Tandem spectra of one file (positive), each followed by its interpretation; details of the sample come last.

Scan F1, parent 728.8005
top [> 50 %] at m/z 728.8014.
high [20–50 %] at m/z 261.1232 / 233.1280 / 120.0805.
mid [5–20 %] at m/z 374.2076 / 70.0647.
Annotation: Small ions: 120.0805 C8H10N+, 70.0647 C4H8N+. Commonly read as 120.0805 (phenylalanine immonium), 70.0647 (proline immonium), though other structures fit. No confident formula. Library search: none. Elutes at 7.8 min.

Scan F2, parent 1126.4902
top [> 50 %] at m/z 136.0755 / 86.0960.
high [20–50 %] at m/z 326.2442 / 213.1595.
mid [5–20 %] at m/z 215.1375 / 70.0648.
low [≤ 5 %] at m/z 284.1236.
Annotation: Small ions: 136.0755 C8H10NO+, 86.0960 C5H12N+, 70.0648 C4H8N+. Commonly read as 136.0755 (tyrosine immonium), 86.0960 (leucine or isoleucine immonium), though other structures fit. No confident formula. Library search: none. Elutes at 8.2 min.

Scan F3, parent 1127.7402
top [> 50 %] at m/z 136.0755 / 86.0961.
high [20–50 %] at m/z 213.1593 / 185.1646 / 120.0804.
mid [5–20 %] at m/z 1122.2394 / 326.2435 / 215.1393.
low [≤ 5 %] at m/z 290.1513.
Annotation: Small ions: 136.0755 C8H10NO+, 120.0804 C8H10N+, 86.0961 C5H12N+. Commonly read as 136.0755 (tyrosine immonium), 120.0804 (phenylalanine immonium), 86.0961 (leucine or isoleucine immonium), though other structures fit. No confident formula. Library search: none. Elutes at 8.2 min.

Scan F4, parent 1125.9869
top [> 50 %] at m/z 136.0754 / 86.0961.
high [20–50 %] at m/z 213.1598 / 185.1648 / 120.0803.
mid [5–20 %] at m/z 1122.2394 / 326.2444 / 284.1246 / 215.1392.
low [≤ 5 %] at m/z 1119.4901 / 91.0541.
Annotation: Small ions: 136.0754 C8H10NO+, 120.0803 C8H10N+, 86.0961 C5H12N+. Commonly read as 136.0754 (tyrosine immonium), 120.0803 (phenylalanine immonium), 86.0961 (leucine or isoleucine immonium), though other structures fit. No confident formula. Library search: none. Elutes at 8.2 min.

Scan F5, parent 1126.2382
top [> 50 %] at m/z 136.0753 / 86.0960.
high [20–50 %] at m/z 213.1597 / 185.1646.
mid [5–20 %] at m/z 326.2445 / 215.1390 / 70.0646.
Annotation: Small ions: 136.0753 C8H10NO+, 86.0960 C5H12N+, 70.0646 C4H8N+. Commonly read as 136.0753 (tyrosine immonium), 86.0960 (leucine or isoleucine immonium), though other structures fit. No confident formula. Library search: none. Elutes at 8.2 min.

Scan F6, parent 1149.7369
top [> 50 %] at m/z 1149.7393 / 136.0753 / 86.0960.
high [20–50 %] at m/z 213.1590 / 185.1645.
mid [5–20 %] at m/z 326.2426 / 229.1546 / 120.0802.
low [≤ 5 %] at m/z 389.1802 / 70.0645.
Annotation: Small ions: 136.0753 C8H10NO+, 120.0802 C8H10N+, 86.0960 C5H12N+, 70.0645 C4H8N+. Commonly read as 136.0753 (tyrosine immonium), 120.0802 (phenylalanine immonium), 86.0960 (leucine or isoleucine immonium), though other structures fit. No confident formula. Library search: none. Elutes at 8.3 min.

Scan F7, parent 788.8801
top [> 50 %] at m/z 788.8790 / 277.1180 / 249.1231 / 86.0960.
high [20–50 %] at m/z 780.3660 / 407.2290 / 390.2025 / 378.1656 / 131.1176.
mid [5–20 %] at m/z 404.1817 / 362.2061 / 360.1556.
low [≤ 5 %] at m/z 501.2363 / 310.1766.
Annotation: Small ions: 131.1176 C6H15N2O+, 86.0960 C5H12N+. Commonly read as 86.0960 (leucine or isoleucine immonium), though other structures fit. No confident formula. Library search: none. Elutes at 8.5 min.

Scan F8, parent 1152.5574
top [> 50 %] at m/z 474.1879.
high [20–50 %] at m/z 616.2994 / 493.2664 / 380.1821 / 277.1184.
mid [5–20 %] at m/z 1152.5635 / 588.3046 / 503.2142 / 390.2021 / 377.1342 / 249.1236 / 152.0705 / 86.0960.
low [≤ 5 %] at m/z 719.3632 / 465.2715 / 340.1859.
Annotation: Small ions: 152.0705 C8H10NO2+, 86.0960 C5H12N+. No confident formula. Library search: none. Elutes at 9.4 min.

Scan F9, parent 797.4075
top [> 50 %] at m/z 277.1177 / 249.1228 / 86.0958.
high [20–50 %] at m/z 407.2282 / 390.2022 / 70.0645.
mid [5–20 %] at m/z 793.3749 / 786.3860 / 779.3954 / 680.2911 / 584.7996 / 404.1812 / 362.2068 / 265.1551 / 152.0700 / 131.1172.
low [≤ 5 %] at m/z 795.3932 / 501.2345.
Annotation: Best ion formula, uncertain: C40H57N6O11+. Elutes at 9.5 min.
Peak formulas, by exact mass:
  70.0645: C4H8N+
  86.0958: C5H12N+
  131.1172: C6H15N2O+
  152.0700: C8H10NO2+
  249.1228: C13H17N2O3+
  265.1551: C14H21N2O3+
  362.2068: C19H28N3O4+
  404.1812: C20H26N3O6+
  680.2911: C34H42N5O10+
  779.3954: C40H55N6O10+ (H2O lost)

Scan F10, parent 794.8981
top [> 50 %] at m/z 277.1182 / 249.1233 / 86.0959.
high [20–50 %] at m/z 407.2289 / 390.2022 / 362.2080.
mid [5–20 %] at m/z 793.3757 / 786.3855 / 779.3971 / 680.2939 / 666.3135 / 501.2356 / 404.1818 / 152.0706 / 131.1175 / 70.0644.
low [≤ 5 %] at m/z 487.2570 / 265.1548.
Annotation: Small ions: 152.0706 C8H10NO2+, 131.1175 C6H15N2O+, 86.0959 C5H12N+, 70.0644 C4H8N+. Commonly read as 86.0959 (leucine or isoleucine immonium), 70.0644 (proline immonium), though other structures fit. No confident formula. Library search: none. Elutes at 9.5 min.

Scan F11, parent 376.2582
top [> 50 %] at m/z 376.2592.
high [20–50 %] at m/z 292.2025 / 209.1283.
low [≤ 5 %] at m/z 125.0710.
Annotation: Tentatively CC(C)(C)C(=O)Nc1cc(NC(=O)C(C)(C)C)cc(NC(=O)C(C)(C)C)c1 (C21H33N3O3, [M+H]+). Elutes at 10.4 min.
Candidates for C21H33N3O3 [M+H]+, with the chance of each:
  CC(C)(C)C(=O)Nc1cc(NC(=O)C(C)(C)C)cc(NC(=O)C(C)(C)C)c1, p=53%
  N-[3,5-bis(3-methylbutanoylamino)phenyl]-3-methylbutanamide, CC(C)CC(=O)Nc1cc(NC(=O)CC(C)C)cc(NC(=O)CC(C)C)c1, p=12%
  none of these, p=35%
Peak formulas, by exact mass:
  125.0710: C6H9N2O+
  209.1283: C11H17N2O2+
  376.2592: precursor

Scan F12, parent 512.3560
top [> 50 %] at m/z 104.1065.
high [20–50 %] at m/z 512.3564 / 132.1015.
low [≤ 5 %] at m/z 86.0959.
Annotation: [M+H]+ of C28H49NO7; a weak lead is LDGCC 18:3, CCC=CCC=CCC=CCCCCCCCC(=O)OCC(O)COC(OCC[N+](C)(C)C)C(=O)[O-] or something close to it. A better scan would help confirm this. Elutes at 12.5 min.
Candidates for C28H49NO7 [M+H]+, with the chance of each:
  LDGCC 18:3, CCC=CCC=CCC=CCCCCCCCC(=O)OCC(O)COC(OCC[N+](C)(C)C)C(=O)[O-], p=25%
  none of these, p=75%
Peak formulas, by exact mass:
  86.0959: C5H12N+
  104.1065: C5H14NO+
  132.1015: C6H14NO2+
  512.3564: precursor

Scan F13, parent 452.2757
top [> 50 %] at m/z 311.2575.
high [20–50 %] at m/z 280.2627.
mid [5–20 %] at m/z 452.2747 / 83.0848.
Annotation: C21H43NO7P+; most likely C21H42NO7P as [M+H]+. No structure assigned. Class: Glycerophospholipids. Elutes at 12.6 min.
Peak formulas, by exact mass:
  83.0848: C6H11+
  280.2627: C18H34NO+
  311.2575: C19H35O3+
  452.2747: precursor

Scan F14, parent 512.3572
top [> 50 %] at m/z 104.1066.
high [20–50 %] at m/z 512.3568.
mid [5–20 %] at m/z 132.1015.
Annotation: [M+H]+ of C28H49NO7; a weak lead is LDGCC 18:3, CCC=CCC=CCC=CCCCCCCCC(=O)OCC(O)COC(OCC[N+](C)(C)C)C(=O)[O-] or something close to it. A better scan would help confirm this. Elutes at 12.7 min.
Candidates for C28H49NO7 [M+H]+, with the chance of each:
  LDGCC 18:3, CCC=CCC=CCC=CCCCCCCCC(=O)OCC(O)COC(OCC[N+](C)(C)C)C(=O)[O-], p=25%
  none of these, p=75%
Peak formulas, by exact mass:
  104.1066: C5H14NO+
  132.1015: C6H14NO2+
  512.3568: precursor

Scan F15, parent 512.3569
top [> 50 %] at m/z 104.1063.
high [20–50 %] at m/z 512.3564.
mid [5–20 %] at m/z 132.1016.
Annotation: [M+H]+ of C28H49NO7; a weak lead is LDGCC 18:3, CCC=CCC=CCC=CCCCCCCCC(=O)OCC(O)COC(OCC[N+](C)(C)C)C(=O)[O-] or something close to it. A better scan would help confirm this. Elutes at 12.8 min.
Candidates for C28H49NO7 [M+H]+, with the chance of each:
  LDGCC 18:3, CCC=CCC=CCC=CCCCCCCCC(=O)OCC(O)COC(OCC[N+](C)(C)C)C(=O)[O-], p=25%
  none of these, p=75%
Peak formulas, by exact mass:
  104.1063: C5H14NO+
  132.1016: C6H14NO2+
  512.3564: precursor

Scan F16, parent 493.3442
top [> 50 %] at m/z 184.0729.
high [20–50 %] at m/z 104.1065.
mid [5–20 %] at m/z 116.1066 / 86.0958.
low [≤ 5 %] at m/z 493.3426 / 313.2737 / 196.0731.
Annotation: Small ions: 104.1065 C5H14NO+, 86.0958 C5H12N+. Commonly read as 104.1065 (choline), though other structures fit. No confident formula. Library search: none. Elutes at 13.0 min.

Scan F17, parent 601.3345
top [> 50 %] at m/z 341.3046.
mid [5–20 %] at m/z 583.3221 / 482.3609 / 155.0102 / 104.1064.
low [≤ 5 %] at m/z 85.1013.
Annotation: Likely the lipid LPI 18:0 (C27H53O12P, [M+H]+). Elutes at 13.0 min.
Peak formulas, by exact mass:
  85.1013: C6H13+
  155.0102: C3H8O5P+
  341.3046: C21H41O3+
  583.3221: C27H52O11P+ (H2O lost)

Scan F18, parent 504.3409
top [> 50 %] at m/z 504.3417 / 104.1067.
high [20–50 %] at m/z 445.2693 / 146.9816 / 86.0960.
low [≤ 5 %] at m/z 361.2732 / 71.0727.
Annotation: Tentatively the lipid LPC O-16:0 (C24H52NO6P, [M+Na]+). Elutes at 13.1 min.
Peak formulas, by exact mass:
  86.0960: C5H12N+
  104.1067: C5H14NO+
  146.9816: C2H5NaO4P+
  445.2693: C21H43NaO6P+ (C3H9N lost)
  504.3417: precursor

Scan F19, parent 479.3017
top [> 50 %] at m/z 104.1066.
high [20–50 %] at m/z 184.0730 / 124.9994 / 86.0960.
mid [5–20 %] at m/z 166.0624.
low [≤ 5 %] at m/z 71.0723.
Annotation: Small ions: 104.1066 C5H14NO+, 86.0960 C5H12N+. Commonly read as 104.1066 (choline), though other structures fit. No confident formula. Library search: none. Elutes at 13.1 min.

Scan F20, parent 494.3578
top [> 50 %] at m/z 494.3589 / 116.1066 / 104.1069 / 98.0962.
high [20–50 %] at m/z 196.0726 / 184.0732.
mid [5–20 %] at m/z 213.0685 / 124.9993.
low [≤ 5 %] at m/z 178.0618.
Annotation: Best ion formula, uncertain: C25H53NO6P+. Elutes at 13.2 min.
Peak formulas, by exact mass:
  98.0962: C6H12N+
  104.1069: C5H14NO+
  116.1066: C6H14NO+
  124.9993: C2H6O4P+
  196.0726: C6H15NO4P+
  494.3589: precursor

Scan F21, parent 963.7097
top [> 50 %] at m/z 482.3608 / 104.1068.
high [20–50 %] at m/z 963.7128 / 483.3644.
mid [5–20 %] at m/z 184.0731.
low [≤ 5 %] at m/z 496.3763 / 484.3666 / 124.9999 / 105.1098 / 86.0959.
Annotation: Best ion formula, uncertain: C48H105N2O12P2+. Class: Glycerophospholipids. Elutes at 13.2 min.
Peak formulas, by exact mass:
  104.1068: C5H14NO+
  963.7128: precursor

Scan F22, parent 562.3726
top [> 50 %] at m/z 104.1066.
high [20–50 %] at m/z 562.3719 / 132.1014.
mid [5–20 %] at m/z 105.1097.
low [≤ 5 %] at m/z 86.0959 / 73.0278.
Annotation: [M+H]+ of C32H51NO7; a weak lead is LDGCC 22:6, CCC=CCC=CCC=CCC=CCC=CCC=CCCC(=O)OCC(O)COC(OCC[N+](C)(C)C)C(=O)[O-] or something close to it. Elutes at 13.3 min.
Candidates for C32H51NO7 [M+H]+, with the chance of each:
  LDGCC 22:6, CCC=CCC=CCC=CCC=CCC=CCC=CCCC(=O)OCC(O)COC(OCC[N+](C)(C)C)C(=O)[O-], p=66%
  CCC=CCC=CCC=CCC=CCC=CCC=CCCC(=O)OC(CO)COC(OCC[N+](C)(C)C)C(=O)[O-] (in silico), p=3%
  none of these, p=31%
Peak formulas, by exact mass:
  86.0959: C5H12N+
  104.1066: C5H14NO+
  132.1014: C6H14NO2+
  562.3719: precursor

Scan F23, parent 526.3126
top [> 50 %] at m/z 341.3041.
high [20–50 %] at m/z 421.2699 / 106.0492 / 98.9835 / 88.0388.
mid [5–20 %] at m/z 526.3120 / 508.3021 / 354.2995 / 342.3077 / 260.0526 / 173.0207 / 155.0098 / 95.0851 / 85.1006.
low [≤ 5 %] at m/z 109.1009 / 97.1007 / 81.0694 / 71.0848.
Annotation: Tentatively the lipid LPS 18:0 (C24H48NO9P, [M+H]+). Elutes at 13.5 min.
Peak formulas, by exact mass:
  71.0848: C5H11+
  85.1006: C6H13+
  88.0388: C3H6NO2+
  95.0851: C7H11+
  98.9835: H4O4P+
  106.0492: C3H8NO3+
  109.1009: C8H13+
  155.0098: C3H8O5P+
  173.0207: C3H10O6P+
  260.0526: C6H15NO8P+
  341.3041: C21H41O3+
  354.2995: C21H40NO3+
  421.2699: C21H42O6P+
  508.3021: C24H47NO8P+ (H2O lost)
  526.3120: precursor

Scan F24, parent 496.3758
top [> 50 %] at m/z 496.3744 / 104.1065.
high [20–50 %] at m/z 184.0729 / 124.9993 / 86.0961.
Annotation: Likely the lipid LPC O-17:0 (C25H54NO6P, [M+H]+). Elutes at 13.8 min.
Peak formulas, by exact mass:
  86.0961: C5H12N+
  104.1065: C5H14NO+
  124.9993: C2H6O4P+
  496.3744: precursor

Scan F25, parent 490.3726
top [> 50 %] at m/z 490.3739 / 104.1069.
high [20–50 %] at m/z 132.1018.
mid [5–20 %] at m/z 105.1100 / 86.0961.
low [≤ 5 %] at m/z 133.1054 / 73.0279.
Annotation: Likely LDGCC 16:0, CCCCCCCCCCCCCCCC(=O)OCC(O)COC(OCC[N+](C)(C)C)C(=O)[O-] or a close isomer (C26H51NO7, [M+H]+). Elutes at 13.9 min.
Candidates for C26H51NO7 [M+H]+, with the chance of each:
  LDGCC 16:0, CCCCCCCCCCCCCCCC(=O)OCC(O)COC(OCC[N+](C)(C)C)C(=O)[O-], p=84%
  none of these, p=16%
Peak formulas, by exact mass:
  86.0961: C5H12N+
  104.1069: C5H14NO+
  132.1018: C6H14NO2+
  490.3739: precursor

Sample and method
Organism: Orbicella faveolata
Mass spectrometer: impact II
Preparation in this study: Coral tissue extracted with methanol, dried and resuspended; LC-MS/MS on Bruker impact II QTOF.
Sample: material: coral tissue extract; time: Fall; health: healthy (SCTLD absent); setting: Looe
Dataset: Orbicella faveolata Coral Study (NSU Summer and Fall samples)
